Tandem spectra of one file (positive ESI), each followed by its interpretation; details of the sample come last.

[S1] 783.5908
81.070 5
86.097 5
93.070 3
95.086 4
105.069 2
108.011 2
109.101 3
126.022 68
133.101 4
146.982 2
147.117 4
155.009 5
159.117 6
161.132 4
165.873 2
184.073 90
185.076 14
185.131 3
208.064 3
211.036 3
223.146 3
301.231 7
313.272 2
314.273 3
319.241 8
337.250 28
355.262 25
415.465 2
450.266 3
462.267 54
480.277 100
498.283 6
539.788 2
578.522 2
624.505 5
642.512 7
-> Low-mass fragments fit 159.117 C12H15+, 86.097 C5H12N+. No formula scored well. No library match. Retention 6.2 min. CE 25.

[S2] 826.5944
86.097 4 C5H12N+
125.000 2
184.073 100 C5H15NO4P+
185.076 3
186.076 1
341.303 1
643.469 1
808.577 1
826.606 6 C46H85NO9P+ (precursor)
-> Probably PC 38:4;O, C46H84NO9P, as [M+H]+. Retention 6.2 min. CE 25.

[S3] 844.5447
86.097 12 C5H12N+
146.981 5 C2H5NaO4P+
184.073 11
441.236 1
529.230 1
643.469 1
661.479 100
785.471 65 C43H71NaO9P+ (loss of C3H9N)
844.545 24 C46H80NNaO9P+ (precursor)
-> Probably PC 38:6;O, C46H80NO9P, as [M+Na]+. Retention 6.3 min. CE 25.

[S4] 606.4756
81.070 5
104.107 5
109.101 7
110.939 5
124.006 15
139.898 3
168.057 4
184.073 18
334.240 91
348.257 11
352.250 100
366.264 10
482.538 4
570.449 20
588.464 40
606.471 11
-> Low-mass fragments fit 109.101 C8H13+, 81.070 C6H9+. No formula scored well. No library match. Retention 6.3 min. CE 25.

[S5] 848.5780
81.070 2
86.097 5 C5H12N+
95.086 2
104.107 1
109.101 1
125.000 2
184.073 100 C5H15NO4P+
226.970 2
549.488 3
551.501 7
575.503 19 C37H67O4+
577.518 3
664.492 1
665.504 7
707.518 1
789.495 4
830.562 2
848.571 8 C48H83NO9P+ (precursor)
-> Likely formula C48H82NO9P ([M+H]+, ion C48H83NO9P+). This scan alone may not settle the call. Retention 6.3 min. CE 25.

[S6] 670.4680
79.027 3
79.033 3
81.034 4
81.070 8 C6H9+
83.050 3
83.086 6 C6H11+
95.048 3
95.086 12 C7H11+
97.101 4
99.080 3
107.086 4
109.101 7 C8H13+
110.106 3
111.044 9 C6H7O2+
119.085 100 C9H11+
123.117 14 C9H15+
129.054 8 C6H9O3+
135.080 14 C9H11O+
137.131 3
202.097 3
227.128 5 C12H19O4+
239.237 33 C16H31O+
246.843 3
301.226 6
309.241 4
313.273 4
334.205 4
367.284 6 C22H39O4+
385.294 31 C22H41O5+
501.355 5
519.368 10 C31H51O6+ (loss of C9H13NO)
544.367 3
582.380 8 C35H52NO6+ (loss of C5H12O)
670.469 46 C40H64NO7+ (precursor)
-> Likely formula C40H60O7 ([M+NH4]+, ion C40H64NO7+). Retention 6.3 min. CE 25.

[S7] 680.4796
88.113 6
110.949 8
154.902 7
159.060 6
169.202 7
172.880 7
184.073 13 C5H15NO4P+
262.251 10
301.237 12
439.198 10
495.265 99 C30H40O4P+ (loss of C12H27N)
551.328 99 C34H48O4P+ (loss of C8H19N)
607.391 100 C38H56O4P+ (loss of C4H11N)
663.451 46
-> [M+NH4]+ of C42H63O4P; probably Tris(2,4-di-tert-butylphenyl)phosphate, CC(C)(C)c1ccc(OP(=O)(Oc2ccc(C(C)(C)C)cc2C(C)(C)C)Oc2ccc(C(C)(C)C)cc2C(C)(C)C)c(C(C)(C)C)c1 or a near isomer. Class: Organic phosphoric acids and derivatives. Retention 6.3 min. CE 25.
Chance of each structure for C42H63O4P [M+NH4]+: Tris(2,4-di-tert-butylphenyl)phosphate, CC(C)(C)c1ccc(OP(=O)(Oc2ccc(C(C)(C)C)cc2C(C)(C)C)Oc2ccc(C(C)(C)C)cc2C(C)(C)C)c(C(C)(C)C)c1 (0.35); tris(3,5-ditert-butylphenyl) phosphate, CC(C)(C)c1cc(OP(=O)(Oc2cc(C(C)(C)C)cc(C(C)(C)C)c2)Oc2cc(C(C)(C)C)cc(C(C)(C)C)c2)cc(C(C)(C)C)c1 (0.04); other (0.61)

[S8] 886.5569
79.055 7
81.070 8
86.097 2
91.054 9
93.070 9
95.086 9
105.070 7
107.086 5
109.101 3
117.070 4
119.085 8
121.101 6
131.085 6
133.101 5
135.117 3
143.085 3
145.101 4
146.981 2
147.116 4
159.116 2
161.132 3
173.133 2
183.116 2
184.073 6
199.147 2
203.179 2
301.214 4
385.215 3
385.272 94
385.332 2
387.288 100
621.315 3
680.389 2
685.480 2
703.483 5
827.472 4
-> Composition C50H81NO10P+; not identified further. Retention 6.4 min. CE 25.

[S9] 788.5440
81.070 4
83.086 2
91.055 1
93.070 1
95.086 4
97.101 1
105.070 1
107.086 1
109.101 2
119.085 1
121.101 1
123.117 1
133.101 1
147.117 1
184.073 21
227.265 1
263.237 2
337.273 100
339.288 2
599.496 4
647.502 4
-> Composition C42H79NO10P+; not identified further. Retention 6.4 min. CE 25.

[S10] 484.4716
88.076 1
102.091 1
121.113 1
200.200 28 C12H26NO+
200.222 1
218.212 1
228.232 6 C14H30NO+
255.232 1 C16H31O2+
256.263 1
283.262 6 C18H35O2+
301.225 2
311.293 22
311.335 1
343.313 1
484.471 100 C30H62NO3+ (precursor)
-> Ion formula probably C30H62NO3+. This scan alone may not settle the call. Retention 6.4 min. CE 25.

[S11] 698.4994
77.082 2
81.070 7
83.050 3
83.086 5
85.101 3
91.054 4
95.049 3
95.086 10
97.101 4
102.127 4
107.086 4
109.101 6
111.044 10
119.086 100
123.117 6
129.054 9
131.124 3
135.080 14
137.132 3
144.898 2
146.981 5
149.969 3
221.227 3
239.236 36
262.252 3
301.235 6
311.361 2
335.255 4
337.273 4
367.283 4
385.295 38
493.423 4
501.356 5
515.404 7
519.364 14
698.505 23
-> Low-mass fragments fit 123.117 C9H15+, 119.086 C9H11+, 109.101 C8H13+, 95.086 C7H11+, 81.070 C6H9+. No formula scored well. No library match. Retention 6.4 min. CE 25.

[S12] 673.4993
97.102 1 C7H13+
133.087 1
184.073 3 C9H12O4+•
301.213 2 C18H30NaO2+
306.816 1
335.219 14 C18H32NaO4+
339.290 2 C21H39O3+
391.245 8 C21H36NaO5+
673.500 100 C39H70NaO7+ (precursor)
-> Ion formula probably C39H70NaO7+. Retention 6.4 min. CE 25.

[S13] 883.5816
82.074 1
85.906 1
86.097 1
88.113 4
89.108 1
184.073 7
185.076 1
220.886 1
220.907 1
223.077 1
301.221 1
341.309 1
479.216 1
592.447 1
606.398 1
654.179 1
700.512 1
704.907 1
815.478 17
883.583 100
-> Low-mass fragments fit 88.113 C5H14N+, 86.097 C5H12N+. No formula scored well. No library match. Retention 6.4 min. CE 25.

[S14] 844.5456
86.097 12 C5H12N+
146.981 5 C2H5NaO4P+
184.073 10
337.272 1
441.237 2
508.251 1
529.232 1
643.472 1
661.479 100
785.471 62 C43H71NaO9P+ (loss of C3H9N)
844.543 19 C46H80NNaO9P+ (precursor)
-> Probably PC 38:6;O, C46H80NO9P, as [M+Na]+. Retention 6.4 min. CE 25.

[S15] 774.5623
86.097 4
104.107 2
125.000 2
146.981 2
184.073 100 C5H15NO4P+
313.272 3
338.275 2
591.437 4
715.428 2
774.566 9 C42H81NO9P+ (precursor)
-> Likely formula C42H80NO9P ([M+H]+, ion C42H81NO9P+). Class: Glycerophospholipids. Retention 6.4 min. CE 25.

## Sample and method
Organism: Mus musculus
Acquired on: Thermo Q Exactive Plus Orbitrap
Study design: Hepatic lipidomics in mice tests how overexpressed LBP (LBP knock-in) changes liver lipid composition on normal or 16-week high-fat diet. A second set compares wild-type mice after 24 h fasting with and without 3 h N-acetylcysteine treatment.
Method: positive mode, reversed phase C18
Material: liver
Genotype: wild type
Treatment: 24 h fasting, no NAC
This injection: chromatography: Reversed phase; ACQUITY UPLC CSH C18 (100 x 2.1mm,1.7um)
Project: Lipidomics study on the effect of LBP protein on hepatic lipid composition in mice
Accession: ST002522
